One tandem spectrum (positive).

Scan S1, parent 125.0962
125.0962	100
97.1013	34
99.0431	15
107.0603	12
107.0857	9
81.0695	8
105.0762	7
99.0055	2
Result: Ion C8H13O+, likely [M+H]+ of C8H12O; structure open. Confidence 0.72. It comes off at 2.8 min.
Possible structures for C8H12O [M+H]+ (probability): 8% 2,3,4-trimethylcyclopent-2-en-1-one, CC1=C(C)C(C)CC1=O; 4% 5,5-dimethylcyclopent-2-ene-1-carbaldehyde, CC1(C)CC=CC1C=O; 4% 2E,7-Octadienal, C=CCCCC=CC=O; 84% other
Peaks: 125.0962 C8H13O+ precursor; 107.0857 C8H11+; 97.1013 C7H13+; 81.0695 C6H9+

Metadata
Sample origin: Homo sapiens
Mass spectrometer: maXis (Bruker Daltonics maXis series)
Preparation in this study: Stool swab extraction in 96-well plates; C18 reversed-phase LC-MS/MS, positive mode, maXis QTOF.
Material: human stool
Project: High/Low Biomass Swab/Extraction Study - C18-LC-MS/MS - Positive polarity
